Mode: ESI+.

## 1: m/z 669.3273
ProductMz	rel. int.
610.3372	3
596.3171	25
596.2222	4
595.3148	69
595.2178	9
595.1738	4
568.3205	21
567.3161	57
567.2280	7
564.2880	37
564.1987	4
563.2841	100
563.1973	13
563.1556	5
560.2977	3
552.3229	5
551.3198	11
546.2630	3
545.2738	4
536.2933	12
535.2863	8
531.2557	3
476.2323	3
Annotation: Likely formula C38H44N4O7 ([M+H]+, ion C38H45N4O7+). Likely class: Tetrapyrroles and derivatives. A better scan would help confirm this. (p = 0.88). It comes off at 21.9 min.
Fragment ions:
535.2863 = C37H35N4+ loss of CH10O7
545.2738 = C31H37N4O5+ loss of C7H8O2
563.2841 = C31H39N4O6+ loss of C7H6O
595.3148 = C37H43N2O5+ loss of CH2N2O2
Chance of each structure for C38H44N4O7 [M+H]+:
CCc1c(C)c2[nH]c1=Cc1[nH]c3c(c1C)C(=O)C(C)(C(=O)OC)C3=C1NC(=Cc3[nH]c(c(CC(=O)OC)c3C)C=2)C(C)C1CCC(=O)OC: 0.19
not listed: 0.81

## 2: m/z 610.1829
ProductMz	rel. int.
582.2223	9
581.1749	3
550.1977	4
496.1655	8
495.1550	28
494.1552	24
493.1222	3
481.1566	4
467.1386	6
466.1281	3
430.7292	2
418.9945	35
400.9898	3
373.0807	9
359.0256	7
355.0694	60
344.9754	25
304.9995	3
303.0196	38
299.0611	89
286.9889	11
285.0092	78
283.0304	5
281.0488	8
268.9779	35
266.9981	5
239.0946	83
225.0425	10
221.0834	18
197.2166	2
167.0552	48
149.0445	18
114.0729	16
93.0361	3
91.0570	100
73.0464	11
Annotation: Likely siloxane background ion. (p = 0.95). It comes off at 22.6 min.

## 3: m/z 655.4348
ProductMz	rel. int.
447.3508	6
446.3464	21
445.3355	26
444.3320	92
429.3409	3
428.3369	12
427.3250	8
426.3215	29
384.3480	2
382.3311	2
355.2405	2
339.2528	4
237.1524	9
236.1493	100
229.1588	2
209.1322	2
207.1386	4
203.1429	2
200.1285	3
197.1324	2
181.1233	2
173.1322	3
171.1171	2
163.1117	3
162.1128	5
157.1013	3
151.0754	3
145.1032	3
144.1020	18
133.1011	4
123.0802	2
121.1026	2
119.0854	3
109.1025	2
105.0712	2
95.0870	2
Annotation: Tentative composition C35H63N2O7S+. (p = 0.68). It comes off at 22.0 min.
Fragment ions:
144.1020 = C7H14NO2+
162.1128 = C7H16NO3+
236.1493 = C10H22NO5+
426.3215 = C24H44NO5+
428.3369 = C24H46NO5+
444.3320 = C24H46NO6+
446.3464 = C24H48NO6+

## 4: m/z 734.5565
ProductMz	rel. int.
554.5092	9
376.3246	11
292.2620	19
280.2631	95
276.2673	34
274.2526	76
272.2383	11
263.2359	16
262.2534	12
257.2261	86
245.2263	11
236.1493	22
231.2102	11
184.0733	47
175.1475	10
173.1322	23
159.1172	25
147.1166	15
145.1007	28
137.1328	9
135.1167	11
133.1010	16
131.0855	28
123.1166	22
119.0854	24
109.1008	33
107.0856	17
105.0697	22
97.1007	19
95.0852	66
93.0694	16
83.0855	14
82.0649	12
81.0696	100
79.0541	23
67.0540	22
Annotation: Formula candidates: C43H76NO8+ (96% of fragment height). The first would be C43H75NO8 as [M+H]+. Assuming C43H76NO8+: main product ions: 280.2631 C18H34NO+, 276.2673 C19H34N+, 274.2526 C19H32N+, 263.2359 C18H31O+, 262.2534 C18H32N+, 257.2261 C19H29+, 245.2263 C18H29+, 236.1493 C10H22NO5+, 231.2102 C17H27+, 175.1475 C13H19+, 173.1322 C13H17+, 159.1172 C12H15+, 147.1166 C11H15+, 145.1007 C11H13+, 137.1328 C10H17+, 135.1167 C10H15+, 133.1010 C10H13+, 131.0855 C10H11+, 123.1166 C9H15+, 119.0854 C9H11+, 109.1008 C8H13+, 107.0856 C8H11+, 105.0697 C8H9+, 97.1007 C7H13+, 95.0852 C7H11+, 93.0694 C7H9+, 83.0855 C6H11+, 82.0649 C5H8N+, 81.0696 C6H9+, 79.0541 C6H7+, 67.0540 C5H7+. It comes off at 22.6 min.

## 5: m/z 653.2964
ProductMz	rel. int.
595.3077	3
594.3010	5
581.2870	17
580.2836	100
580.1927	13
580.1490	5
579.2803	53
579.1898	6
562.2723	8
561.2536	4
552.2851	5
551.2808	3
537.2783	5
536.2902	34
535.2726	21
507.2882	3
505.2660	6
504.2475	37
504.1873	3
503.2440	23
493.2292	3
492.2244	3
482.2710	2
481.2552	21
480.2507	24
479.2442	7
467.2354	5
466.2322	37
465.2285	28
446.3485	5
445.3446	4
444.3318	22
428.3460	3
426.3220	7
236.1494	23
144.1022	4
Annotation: Likely formula C37H40N4O7 ([M+H]+, ion C37H41N4O7+). A better scan would help confirm this. (p = 0.72). It comes off at 22.1 min.
Fragment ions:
236.1494 = C10H22NO5+
465.2285 = C29H29N4O2+ loss of C8H12O5
466.2322 = C26H32N3O5+ loss of C11H9NO2
479.2442 = C30H31N4O2+ loss of C7H10O5
481.2552 = C27H35N3O5+•
504.2475 = C29H34N3O5+ loss of C8H7NO2
535.2726 = C35H37NO4+•
536.2902 = C34H38N3O3+ loss of C3H3NO4
552.2851 = C34H38N3O4+ loss of C3H3NO3

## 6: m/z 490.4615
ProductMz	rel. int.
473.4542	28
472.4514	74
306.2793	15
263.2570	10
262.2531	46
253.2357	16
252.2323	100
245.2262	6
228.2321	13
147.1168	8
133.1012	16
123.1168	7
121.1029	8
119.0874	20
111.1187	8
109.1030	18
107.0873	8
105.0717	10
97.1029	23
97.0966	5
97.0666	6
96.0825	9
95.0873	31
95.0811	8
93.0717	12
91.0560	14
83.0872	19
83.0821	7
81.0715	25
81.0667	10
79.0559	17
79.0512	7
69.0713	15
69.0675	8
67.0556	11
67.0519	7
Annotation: Likely the lipid Cer 32:2;O2 (C32H61NO3, [M+H-H2O]+). It comes off at 21.5 min.

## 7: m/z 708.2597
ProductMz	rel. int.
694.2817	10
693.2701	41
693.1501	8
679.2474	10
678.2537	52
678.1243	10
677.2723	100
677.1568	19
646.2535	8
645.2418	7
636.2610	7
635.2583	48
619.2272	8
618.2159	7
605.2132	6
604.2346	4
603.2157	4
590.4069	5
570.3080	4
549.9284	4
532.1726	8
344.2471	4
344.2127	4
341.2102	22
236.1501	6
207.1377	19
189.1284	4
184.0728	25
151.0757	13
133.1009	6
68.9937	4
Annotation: Small ions: 151.0757 C9H11O2+, 133.1009 C10H13+. It comes off at 21.8 min.

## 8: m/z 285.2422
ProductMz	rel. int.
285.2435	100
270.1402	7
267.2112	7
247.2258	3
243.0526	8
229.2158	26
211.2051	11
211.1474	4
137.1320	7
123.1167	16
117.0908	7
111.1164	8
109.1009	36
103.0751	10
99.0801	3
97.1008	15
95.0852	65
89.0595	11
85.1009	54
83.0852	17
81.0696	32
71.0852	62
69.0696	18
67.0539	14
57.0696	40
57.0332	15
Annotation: Likely formula C17H34O4 ([M+H-H2O]+, ion C17H33O3+). Likely class: Glycerolipids. (p = 0.85). It comes off at 21.2 min.
Fragment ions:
57.0332 = C3H5O+
57.0696 = C4H9+
67.0539 = C5H7+
69.0696 = C5H9+
71.0852 = C5H11+
81.0696 = C6H9+
83.0852 = C6H11+
85.1009 = C6H13+
95.0852 = C7H11+ loss of C10H22O3
97.1008 = C7H13+ loss of C10H20O3
99.0801 = C6H11O+ loss of C11H22O2
103.0751 = C5H11O2+ loss of C12H22O
109.1009 = C8H13+ loss of C9H20O3
111.1164 = C8H15+ loss of C9H18O3
117.0908 = C6H13O2+ loss of C11H20O
123.1167 = C9H15+ loss of C8H18O3
137.1320 = C10H17+ loss of C7H16O3
211.2051 = C14H27O+ loss of C3H6O2
229.2158 = C14H29O2+ loss of C3H4O
247.2258 = C14H31O3+ loss of C3H2
285.2435 = precursor

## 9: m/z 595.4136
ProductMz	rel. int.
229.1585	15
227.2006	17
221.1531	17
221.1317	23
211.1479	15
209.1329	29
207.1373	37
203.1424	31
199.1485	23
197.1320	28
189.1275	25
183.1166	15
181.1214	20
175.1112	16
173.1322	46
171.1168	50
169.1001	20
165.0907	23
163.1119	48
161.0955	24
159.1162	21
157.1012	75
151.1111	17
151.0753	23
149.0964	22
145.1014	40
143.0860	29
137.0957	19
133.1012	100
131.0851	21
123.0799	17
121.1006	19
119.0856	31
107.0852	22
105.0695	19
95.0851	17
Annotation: Formula candidates: C41H55O3+ (95% of fragment height). The first would be C41H54O3 as [M+H]+. Assuming C41H55O3+: peaks explained: 229.1585 C16H21O+, 227.2006 C14H27O2+, 221.1531 C14H21O2+, 221.1317 C17H17+, 211.1479 C16H19+, 209.1329 C16H17+, 207.1373 C13H19O2+, 203.1424 C14H19O+, 199.1485 C15H19+, 197.1320 C15H17+, 189.1275 C13H17O+, 183.1166 C14H15+, 181.1214 C11H17O2+, 175.1112 C12H15O+, 173.1322 C13H17+, 171.1168 C13H15+, 169.1001 C13H13+, 165.0907 C10H13O2+, 163.1119 C11H15O+, 161.0955 C11H13O+, 159.1162 C12H15+, 157.1012 C12H13+, 151.1111 C10H15O+, 151.0753 C9H11O2+, 149.0964 C10H13O+, 145.1014 C11H13+, 143.0860 C11H11+, 137.0957 C9H13O+, 133.1012 C10H13+, 131.0851 C10H11+, 123.0799 C8H11O+, 121.1006 C9H13+, 119.0856 C9H11+, 107.0852 C8H11+, 105.0695 C8H9+, 95.0851 C7H11+. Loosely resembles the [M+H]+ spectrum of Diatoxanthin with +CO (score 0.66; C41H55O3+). It comes off at 22.4 min.

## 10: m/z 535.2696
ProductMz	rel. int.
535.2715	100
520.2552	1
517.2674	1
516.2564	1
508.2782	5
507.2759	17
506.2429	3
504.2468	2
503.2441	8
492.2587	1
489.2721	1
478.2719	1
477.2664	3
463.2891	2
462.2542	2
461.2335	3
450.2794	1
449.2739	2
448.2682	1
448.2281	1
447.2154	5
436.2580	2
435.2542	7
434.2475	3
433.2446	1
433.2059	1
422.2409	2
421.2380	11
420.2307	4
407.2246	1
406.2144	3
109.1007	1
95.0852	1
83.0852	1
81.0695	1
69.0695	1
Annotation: Likely formula C33H34N4O3 ([M+H]+, ion C33H35N4O3+). Likely class: Tetrapyrroles and derivatives. (p = 0.71). It comes off at 21.5 min.
Fragment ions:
69.0695 = C5H9+
81.0695 = C6H9+
83.0852 = C6H11+
95.0852 = C7H11+
109.1007 = C8H13+
406.2144 = C27H26N4+•
420.2307 = C30H30NO+ loss of C3H5N3O2
421.2380 = C28H29N4+ loss of C5H6O3
434.2475 = C31H32NO+ loss of C2H3N3O2
435.2542 = C29H31N4+ loss of C4H4O3
448.2281 = C31H30NO2+ loss of C2H5N3O
461.2335 = C30H29N4O+ loss of C3H6O2
462.2542 = C31H32N3O+ loss of C2H3NO2
503.2441 = C32H31N4O2+ loss of CH4O
506.2429 = C32H32N3O3+ loss of CH3N
507.2759 = C32H35N4O2+ loss of CO
535.2715 = precursor

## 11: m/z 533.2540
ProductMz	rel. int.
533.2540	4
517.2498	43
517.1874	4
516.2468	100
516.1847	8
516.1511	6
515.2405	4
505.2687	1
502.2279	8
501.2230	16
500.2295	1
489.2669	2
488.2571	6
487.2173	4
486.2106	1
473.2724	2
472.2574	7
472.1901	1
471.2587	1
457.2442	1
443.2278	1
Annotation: Tentative composition C33H33N4O3+. Much of the strong signal is not assigned to this ion. It comes off at 21.3 min.

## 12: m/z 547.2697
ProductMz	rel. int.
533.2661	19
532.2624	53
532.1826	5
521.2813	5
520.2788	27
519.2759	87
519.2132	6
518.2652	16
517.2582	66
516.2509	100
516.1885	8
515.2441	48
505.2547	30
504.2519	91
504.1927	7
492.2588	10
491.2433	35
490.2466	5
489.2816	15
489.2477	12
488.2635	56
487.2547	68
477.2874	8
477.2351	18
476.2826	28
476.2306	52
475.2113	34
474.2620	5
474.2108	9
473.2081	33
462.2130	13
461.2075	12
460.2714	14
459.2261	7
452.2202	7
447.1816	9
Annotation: Tentative composition C34H35N4O3+. It comes off at 22.2 min.

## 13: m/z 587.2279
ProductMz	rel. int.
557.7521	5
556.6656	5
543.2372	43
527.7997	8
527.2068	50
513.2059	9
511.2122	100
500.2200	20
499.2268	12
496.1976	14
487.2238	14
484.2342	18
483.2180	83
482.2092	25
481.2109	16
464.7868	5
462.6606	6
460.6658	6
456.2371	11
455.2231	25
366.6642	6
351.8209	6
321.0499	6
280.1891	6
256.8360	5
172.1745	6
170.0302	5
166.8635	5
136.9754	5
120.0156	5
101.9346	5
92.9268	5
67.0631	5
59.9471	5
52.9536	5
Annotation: Likely formula C35H30N4O5 ([M+H]+, ion C35H31N4O5+). Likely class: Tetrapyrroles and derivatives. (p = 0.70). It comes off at 21.3 min.
Fragment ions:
321.0499 = C17H9N2O5+
455.2231 = C31H27N4+ loss of C4H4O5
483.2180 = C32H27N4O+ loss of C3H4O4
496.1976 = C30H28N2O5+•
499.2268 = C33H29N3O2+•
511.2122 = C33H27N4O2+ loss of C2H4O3
527.2068 = C33H27N4O3+ loss of C2H4O2
543.2372 = C34H31N4O3+ loss of CO2
Chance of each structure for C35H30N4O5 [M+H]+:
C=CC1=C(C)c2cc3[nH]c(c(C=CC(=O)O)c3C)c3c4nc(cc5[nH]c(cc1n2)c(C)c5C=C)C(C)=C4C(=O)C3C(=O)OC: 0.30
not listed: 0.70

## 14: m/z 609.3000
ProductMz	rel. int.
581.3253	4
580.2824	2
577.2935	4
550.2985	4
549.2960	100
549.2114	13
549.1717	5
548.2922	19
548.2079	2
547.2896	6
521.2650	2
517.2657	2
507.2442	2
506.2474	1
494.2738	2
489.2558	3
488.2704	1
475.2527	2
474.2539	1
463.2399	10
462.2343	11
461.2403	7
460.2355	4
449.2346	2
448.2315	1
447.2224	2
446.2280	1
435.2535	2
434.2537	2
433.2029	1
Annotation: No confident match or formula. It comes off at 21.9 min.

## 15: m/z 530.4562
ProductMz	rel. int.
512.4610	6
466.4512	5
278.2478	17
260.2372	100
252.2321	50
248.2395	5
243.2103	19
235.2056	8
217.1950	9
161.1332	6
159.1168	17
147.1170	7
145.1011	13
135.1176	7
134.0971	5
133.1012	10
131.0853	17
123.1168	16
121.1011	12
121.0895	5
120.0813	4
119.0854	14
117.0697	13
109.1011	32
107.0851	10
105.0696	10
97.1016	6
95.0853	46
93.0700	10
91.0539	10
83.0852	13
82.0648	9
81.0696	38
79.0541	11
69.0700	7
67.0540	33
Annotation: Likely formula C34H59NO3 ([M+H]+, ion C34H60NO3+). Likely class: Fatty Acyls. (p = 0.82). It comes off at 22.6 min.
Fragment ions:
67.0540 = C5H7+
69.0700 = C5H9+
79.0541 = C6H7+
81.0696 = C6H9+
82.0648 = C5H8N+
83.0852 = C6H11+
91.0539 = C7H7+
93.0700 = C7H9+
95.0853 = C7H11+
97.1016 = C7H13+
105.0696 = C8H9+
107.0851 = C8H11+
109.1011 = C8H13+
117.0697 = C9H9+
119.0854 = C9H11+
120.0813 = C8H10N+
121.1011 = C9H13+
123.1168 = C9H15+
131.0853 = C10H11+
133.1012 = C10H13+
134.0971 = C9H12N+
135.1176 = C10H15+
145.1011 = C11H13+
147.1170 = C11H15+
159.1168 = C12H15+
161.1332 = C12H17+
217.1950 = C16H25+
235.2056 = C16H27O+
243.2103 = C18H27+
252.2321 = C16H30NO+
260.2372 = C18H30N+
278.2478 = C18H32NO+

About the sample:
Source given for the study: environmental samples
Instrument: Q Exactive
Preparation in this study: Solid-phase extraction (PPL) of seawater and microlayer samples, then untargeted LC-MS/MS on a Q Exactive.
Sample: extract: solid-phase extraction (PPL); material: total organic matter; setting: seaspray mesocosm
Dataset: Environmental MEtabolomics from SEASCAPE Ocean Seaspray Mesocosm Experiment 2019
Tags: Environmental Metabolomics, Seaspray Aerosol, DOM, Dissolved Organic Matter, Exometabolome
